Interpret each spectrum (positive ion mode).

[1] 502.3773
[502.371, 85] (C27H52NO7+ precursor)
[486.349, 27]
[485.345, 100] (C27H49O7+ (NH3 lost))
[359.208, 30] (C18H31O7+)
[291.230, 16]
[247.204, 14] (C17H27O+)
[165.091, 11] (C10H13O2+)
[133.086, 23]
[121.065, 10] (C8H9O+)
[89.060, 8]
ID: C27H52NO7+; most likely C27H48O7 as [M+NH4]+. No structure assigned. Class: Benzene and substituted derivatives. (p = 0.84). Observed at 6.5 min.
Chance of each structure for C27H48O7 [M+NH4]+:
  0.50 CCCCCCC(C)(C)c1ccc(OCCOCCOCCOCCOCCOCCO)cc1
  0.50 other

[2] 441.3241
[441.322, 82] (C25H45O6+ precursor)
[315.181, 100] (C16H27O6+)
[291.230, 13] (C19H31O2+)
[271.154, 12] (C14H23O5+)
[247.205, 19] (C17H27O+)
[232.125, 10]
[177.112, 15]
[165.093, 15]
[133.087, 25]
[89.063, 16]
ID: C25H45O6+; most likely C25H44O6 as [M+H]+. No structure assigned. This scan alone may not settle the call. (p = 0.85). Observed at 6.6 min.
Chance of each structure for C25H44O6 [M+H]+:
  0.28 CCCCCCC(C)(C)c1ccc(OCCOCCOCCOCCOCCO)cc1
  0.15 CCCCCCCCCc1ccc(OCCOCCOCCOCCOCCO)cc1
  0.57 other

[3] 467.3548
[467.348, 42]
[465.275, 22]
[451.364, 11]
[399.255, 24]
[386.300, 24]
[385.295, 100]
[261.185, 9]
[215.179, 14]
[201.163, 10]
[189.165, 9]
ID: Tentative composition C31H47O3+. This scan alone may not settle the call. Some main peaks are unassigned, so the spectrum may be mixed. Observed at 6.2 min.

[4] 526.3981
[526.396, 29] (C26H56NO9+ precursor)
[510.369, 7]
[509.366, 19] (C26H53O9+ (NH3 lost))
[228.204, 18]
[227.200, 100] (C14H27O2+)
[133.087, 6] (C6H13O3+)
ID: Likely CCCCCCCCCCCC(=O)OCCOCCOCCOCCOCCOCCOCCO or a close isomer (C26H52O9, [M+NH4]+). Class: Fatty Acyls. (p = 0.72). Observed at 6.4 min.
Chance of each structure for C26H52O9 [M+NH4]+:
  0.72 CCCCCCCCCCCC(=O)OCCOCCOCCOCCOCCOCCOCCO
  0.28 other

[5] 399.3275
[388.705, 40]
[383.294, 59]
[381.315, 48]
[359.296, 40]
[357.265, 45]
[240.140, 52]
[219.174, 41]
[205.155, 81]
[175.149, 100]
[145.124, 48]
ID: Tentative composition C27H43O2+. Observed at 6.7 min.

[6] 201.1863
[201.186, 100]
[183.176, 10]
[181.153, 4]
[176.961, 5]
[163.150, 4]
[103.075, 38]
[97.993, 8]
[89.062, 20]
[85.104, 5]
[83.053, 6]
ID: [M+H]+ of C12H24O2; a weak lead is Dodecanoic acid, CCCCCCCCCCCC(=O)O or something close to it. Observed at 6.3 min.

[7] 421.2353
[421.232, 100] (C18H39NaO7P+ precursor)
[377.200, 1]
[364.730, 1]
[358.208, 1]
[322.147, 2]
[321.146, 16] (C12H27NaO6P+)
[299.170, 1]
[221.052, 5]
[203.043, 2] (C6H13NaO4P+)
[146.982, 7] (C2H5NaO4P+)
ID: Likely Tri(butoxyethyl)phosphate, CCCCOCCOP(=O)(OCCOCCCC)OCCOCCCC (C18H39O7P, [M+Na]+). Class: Organic phosphoric acids and derivatives. (p = 0.82). Observed at 6.2 min.
Chance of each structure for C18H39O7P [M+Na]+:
  0.88 Tri(butoxyethyl)phosphate, CCCCOCCOP(=O)(OCCOCCCC)OCCOCCCC
  0.12 other

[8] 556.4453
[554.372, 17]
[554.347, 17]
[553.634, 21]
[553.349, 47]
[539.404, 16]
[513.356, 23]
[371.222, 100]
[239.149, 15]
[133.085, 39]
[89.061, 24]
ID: Tentative composition C28H62NO9+. This scan alone may not settle the call. Observed at 6.6 min.

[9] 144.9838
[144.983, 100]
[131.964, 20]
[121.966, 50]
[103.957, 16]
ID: Tentative composition C5H2N2NaS+. This scan alone may not settle the call. Observed at 6.8 min.

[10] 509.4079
[373.229, 6]
[369.305, 7]
[328.209, 17]
[327.201, 100] (C14H31O8+)
[294.213, 5]
[283.177, 18] (C12H27O7+)
[265.148, 5]
[195.124, 6] (C8H19O5+)
[177.110, 17]
[133.086, 36]
ID: C27H57O8+; most likely C27H56O8 as [M+H]+. No structure assigned. (p = 0.81). Observed at 6.9 min.
Chance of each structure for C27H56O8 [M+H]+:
  0.10 CCCCC(CCCC)(CCCC)OCCOCCOCCOCCOCCOCCOCCO
  0.08 CCCCCCCCCCCC(C)OCCOCCOCCOCCOCCOCCOCCO (in silico)
  0.06 CCCCCCCC(CCCCC)OCCOCCOCCOCCOCCOCCOCCO
  0.76 other

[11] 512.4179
[512.414, 100] (C26H58NO8+ precursor)
[497.394, 3]
[496.391, 17]
[495.388, 82] (C26H55O8+ (NH3 lost))
[327.201, 9] (C14H31O8+)
[257.249, 6] (C16H33O2+)
[177.111, 13] (C8H17O4+)
[133.087, 14] (C6H13O3+)
[89.061, 6] (C4H9O2+)
ID: [M+NH4]+ of C26H54O8; a weak lead is Dodecylheptaglycol, CCCCCCCCCCCCOCCOCCOCCOCCOCCOCCOCCO or something close to it. Class: Organooxygen compounds. (p = 0.67). Observed at 6.7 min.
Chance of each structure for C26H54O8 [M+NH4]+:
  0.67 Dodecylheptaglycol, CCCCCCCCCCCCOCCOCCOCCOCCOCCOCCOCCO
  0.33 other

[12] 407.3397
[407.334, 100] (C22H47O6+ precursor)
[363.311, 19] (C20H43O5+ (C2H4O lost))
[257.248, 13] (C16H33O2+)
[239.148, 32] (C10H23O6+)
[213.225, 7]
[177.114, 27]
[169.195, 7] (C12H25+)
[133.087, 21]
[117.091, 7] (C6H13O2+)
[89.060, 22]
ID: [M+H]+ of C22H46O6; a weak lead is Laureth-5, CCCCCCCCCCCCOCCOCCOCCOCCOCCO or something close to it. Class: Organooxygen compounds. (p = 0.63). Observed at 6.7 min.
Chance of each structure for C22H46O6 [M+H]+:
  0.63 Laureth-5, CCCCCCCCCCCCOCCOCCOCCOCCOCCO
  0.04 CCCCCCCCCC(C)COCCOCCOCCOCCOCCO
  0.03 CCCCCCCC(C)CCCOCCOCCOCCOCCOCCO
  0.03 CCCCCCCCC(C)CCOCCOCCOCCOCCOCCO
  0.03 CCCCCCC(C)CCCCOCCOCCOCCOCCOCCO
  0.24 other

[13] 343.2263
[343.224, 76] (C20H32NaO3+ precursor)
[341.280, 6]
[341.210, 11]
[326.218, 16]
[325.365, 4]
[325.214, 100] (C20H30NaO2+ (H2O lost))
[303.223, 6]
[301.187, 6]
[240.230, 4]
[185.091, 5]
ID: C20H32NaO3+; most likely C20H32O3 as [M+Na]+. No structure assigned. Another ion of the same compound would help confirm this. (p = 0.78). Observed at 6.2 min.

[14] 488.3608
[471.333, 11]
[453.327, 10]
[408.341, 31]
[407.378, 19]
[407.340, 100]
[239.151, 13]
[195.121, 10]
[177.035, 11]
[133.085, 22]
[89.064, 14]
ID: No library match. Formula: undetermined. Neutral losses: NH3 to 471.333, H2O + NH3 to 453.327. Observed at 6.2 min.

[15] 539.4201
[495.385, 24] (C26H55O8+ (C2H4O lost))
[371.225, 47] (C16H35O9+)
[327.199, 16] (C14H31O8+)
[309.180, 14]
[282.279, 80]
[257.245, 32] (C16H33O2+)
[221.132, 20] (C17H17+)
[177.112, 66] (C8H17O4+)
[133.086, 100] (C6H13O3+)
[117.088, 25]
ID: C28H59O9+; most likely C28H58O9 as [M+H]+. No structure assigned. This scan alone may not settle the call. (p = 0.82). Observed at 6.7 min.
Chance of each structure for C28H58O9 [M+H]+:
  0.39 Octaethylene glycol monododecyl ether, CCCCCCCCCCCCOCCOCCOCCOCCOCCOCCOCCOCCO
  0.06 CCCCCCCCCCCCC(O)COCCOCCOCCOCCOCCOCCOCCO
  0.05 CCCCCCOCCOCCOCCOCCOCCOCCOCCOCCOCCCCCC
  0.03 CCCCCCCOCCOCCOCCOCCOCCOCCOCCOCCOCCCCC
  0.47 other

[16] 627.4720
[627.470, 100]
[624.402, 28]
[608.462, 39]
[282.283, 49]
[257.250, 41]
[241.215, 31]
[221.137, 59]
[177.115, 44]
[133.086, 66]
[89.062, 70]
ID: Tentative composition C32H67O11+. This scan alone may not settle the call. Some main peaks are unassigned, so the spectrum may be mixed. Observed at 6.6 min.

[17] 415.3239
[415.321, 71] (C27H43O3+ precursor)
[398.316, 23]
[397.311, 100] (C27H41O2+ (H2O lost))
[379.302, 17] (C27H39O+ (2 H2O lost))
[249.184, 12] (C16H25O2+)
[195.136, 12] (C12H19O2+)
[179.147, 12]
[175.147, 16] (C13H19+)
[161.133, 18] (C12H17+)
[149.130, 12] (C11H17+)
ID: Tentative composition C27H43O3+. (p = 0.60). Observed at 6.4 min.

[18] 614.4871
[614.481, 100] (C31H68NO10+ precursor)
[611.431, 6]
[597.455, 7] (C31H65O10+ (NH3 lost))
[416.255, 8]
[415.254, 23] (C18H39O10+)
[179.117, 4]
[177.113, 9] (C8H17O4+)
[133.087, 17] (C6H13O3+)
[89.061, 6] (C4H9O2+)
[87.046, 4]
ID: Tentative composition C31H68NO10+. Another ion of the same compound would help confirm this. (p = 0.70). Observed at 6.9 min.

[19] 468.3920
[468.390, 42] (C24H54NO7+ precursor)
[466.537, 9]
[452.369, 12]
[451.361, 22] (C24H51O7+ (NH3 lost))
[284.181, 11]
[283.177, 100] (C12H27O7+)
[239.147, 7] (C10H23O6+)
[177.116, 8]
[133.091, 9]
[89.058, 7]
ID: C24H54NO7+; most likely C24H50O7 as [M+NH4]+. No structure assigned. Class: Organooxygen compounds. This scan alone may not settle the call. (p = 0.91). Observed at 6.6 min.
Chance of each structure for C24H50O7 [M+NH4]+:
  0.41 Hexaethylene glycol monododecyl ether, CCCCCCCCCCCCOCCOCCOCCOCCOCCOCCO
  0.04 CCCCCCCCCCC(C)OCCOCCOCCOCCOCCOCCO (in silico)
  0.03 CCCCCCCC(CCCC)OCCOCCOCCOCCOCCOCCO
  0.52 other

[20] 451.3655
[451.361, 100] (C24H51O7+ precursor)
[407.332, 5] (C22H47O6+ (C2H4O lost))
[301.273, 13] (C18H37O3+)
[283.171, 36] (C12H27O7+)
[257.245, 15] (C16H33O2+)
[213.222, 6] (C14H29O+)
[177.112, 29]
[134.092, 5]
[133.085, 32]
[89.060, 17]
ID: Tentative composition C24H51O7+. (p = 0.62). Observed at 6.7 min.
Chance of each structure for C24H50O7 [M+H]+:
  0.38 Hexaethylene glycol monododecyl ether, CCCCCCCCCCCCOCCOCCOCCOCCOCCOCCO
  0.04 CCCCCCCCOCCOCCOCCOCCOCCOCCCCCCO
  0.03 CCCCCCCCCCCCC(O)COCCOCCOCCOCCOCCO
  0.03 CCCCCCOCCOCCOCCOCCOCCOCCOCCCCCC
  0.52 other

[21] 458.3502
[458.343, 40] (C25H48NO6+ precursor)
[456.364, 8]
[442.323, 18]
[441.320, 100] (C25H45O6+ (NH3 lost))
[377.323, 27] (C21H45O5+ (C4H3NO lost))
[316.185, 15]
[315.179, 61] (C16H27O6+)
[165.094, 13]
[133.086, 14]
[121.064, 14] (C8H9O+)
ID: [M+NH4]+ of C25H44O6; a weak lead is CCCCCCC(C)(C)c1ccc(OCCOCCOCCOCCOCCO)cc1 or something close to it. Class: Benzene and substituted derivatives. (p = 0.50). Observed at 6.6 min.
Chance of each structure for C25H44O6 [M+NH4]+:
  0.42 CCCCCCC(C)(C)c1ccc(OCCOCCOCCOCCOCCO)cc1
  0.06 CCCCCCCCCc1ccc(OCCOCCOCCOCCOCCO)cc1
  0.04 CCCCCC(C)(CC)c1ccc(OCCOCCOCCOCCOCCO)cc1
  0.48 other

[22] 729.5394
[729.531, 12] (C37H77O13+ precursor)
[726.444, 7]
[549.339, 5]
[548.337, 22]
[547.332, 100] (C24H51O13+)
[397.240, 6]
[309.194, 8] (C14H29O7+)
[215.201, 7] (C13H27O2+)
[177.112, 10] (C8H17O4+)
[133.088, 20]
ID: C37H77O13+; most likely C37H76O13 as [M+H]+. No structure assigned. Class: Organooxygen compounds. This scan alone may not settle the call. (p = 0.77). Observed at 6.8 min.
Chance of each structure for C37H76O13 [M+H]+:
  0.09 CCCCCCCCCCCC(C)OCCOCCOCCOCCOCCOCCOCCOCCOCCOCCOCCOCCO (in silico)
  0.06 CCCCCCCCCCCCCOCCOCCOCCOCCOCCOCCOCCOCCOCCOCCOCCOCCO
  0.03 CCCCCCCC(CCCCC)OCCOCCOCCOCCOCCOCCOCCOCCOCCOCCOCCOCCO
  0.82 other

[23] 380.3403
[364.311, 20]
[363.308, 100] (C20H43O5+ (NH3 lost))
[195.122, 18] (C8H19O5+)
[177.113, 5]
[133.089, 6]
[89.061, 4]
ID: Likely 3,6,9,12-Tetraoxatetracosan-1-ol, CCCCCCCCCCCCOCCOCCOCCOCCO or a close isomer (C20H42O5, [M+NH4]+). Class: Organooxygen compounds. (p = 0.84). Observed at 6.7 min.
Chance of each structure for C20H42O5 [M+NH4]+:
  0.84 3,6,9,12-Tetraoxatetracosan-1-ol, CCCCCCCCCCCCOCCOCCOCCOCCO
  0.16 other

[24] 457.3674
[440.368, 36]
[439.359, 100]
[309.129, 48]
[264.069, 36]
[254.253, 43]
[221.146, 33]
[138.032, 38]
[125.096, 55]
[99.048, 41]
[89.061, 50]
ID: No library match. Formula: undetermined. Neutral losses: H2O to 439.359. Fragments with one fitting formula: 89.061 C4H9O2+. Observed at 6.2 min.

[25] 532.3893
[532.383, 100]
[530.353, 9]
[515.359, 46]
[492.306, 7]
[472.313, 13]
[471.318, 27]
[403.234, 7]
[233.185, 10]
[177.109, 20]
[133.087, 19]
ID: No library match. Candidate ion formulas, none certain: C27H54N3O7+ 0.11. Neutral losses: NH3 to 515.359. Observed at 6.2 min.

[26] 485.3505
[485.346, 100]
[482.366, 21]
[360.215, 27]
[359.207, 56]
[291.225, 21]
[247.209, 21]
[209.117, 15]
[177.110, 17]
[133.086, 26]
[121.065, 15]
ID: Tentative composition C27H49O7+. This scan alone may not settle the call. Observed at 6.6 min.

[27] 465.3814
[418.684, 8]
[369.291, 11]
[284.179, 10]
[283.177, 100] (C12H27O7+)
[239.153, 9]
[177.115, 32]
[151.098, 7]
[133.089, 28]
[98.986, 8]
[89.064, 8]
ID: Tentative composition C25H53O7+. This scan alone may not settle the call. (p = 0.80). Observed at 7.0 min.
Chance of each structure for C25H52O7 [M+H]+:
  0.07 CCCCCCCCCCCCCOCCOCCOCCOCCOCCOCCO
  0.03 CCCCCCCCC(CCCC)OCCOCCOCCOCCOCCOCCO
  0.03 CCCCCCCC(CCCCC)OCCOCCOCCOCCOCCOCCO
  0.03 CCCCCCC(CCCCC)COCCOCCOCCOCCOCCOCCO
  0.03 CC(C)CCCCCCCCCCOCCOCCOCCOCCOCCOCCO
  0.81 other

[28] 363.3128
[363.311, 100] (C20H43O5+ precursor)
[257.241, 6]
[196.123, 13]
[195.121, 39] (C8H19O5+)
[177.110, 6]
[170.196, 5]
[151.097, 4] (C6H15O4+)
[133.086, 41]
[113.133, 5] (C8H17+)
[89.061, 22]
ID: [M+H]+ of C20H42O5; a weak lead is 3,6,9,12-Tetraoxatetracosan-1-ol, CCCCCCCCCCCCOCCOCCOCCOCCO or something close to it. Class: Organooxygen compounds. (p = 0.55). Observed at 6.7 min.
Chance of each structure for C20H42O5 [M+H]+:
  0.39 3,6,9,12-Tetraoxatetracosan-1-ol, CCCCCCCCCCCCOCCOCCOCCOCCO
  0.61 other

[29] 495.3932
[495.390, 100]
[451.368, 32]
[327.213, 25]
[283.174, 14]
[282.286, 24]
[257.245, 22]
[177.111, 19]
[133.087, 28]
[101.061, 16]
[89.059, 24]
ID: Tentative composition C26H55O8+. This scan alone may not settle the call. Observed at 6.7 min.

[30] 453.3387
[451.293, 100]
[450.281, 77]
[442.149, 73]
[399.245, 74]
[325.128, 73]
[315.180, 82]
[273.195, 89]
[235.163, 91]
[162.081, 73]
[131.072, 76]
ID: Tentative composition C30H45O3+. This scan alone may not settle the call. Some main peaks are unassigned, so the spectrum may be mixed. Observed at 6.2 min.

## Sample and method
Sample origin: Homo sapiens
Instrument: maXis
Preparation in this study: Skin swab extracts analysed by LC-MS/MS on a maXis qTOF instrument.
Study design: Skin swab extracts from human subjects, including lesions, were analysed by LC-MS/MS for untargeted metabolomics. Swabs were arranged on two plates, with blanks, pooled QCs, saline and lotion controls.
Material: skin swab extract
Project: skin swabs
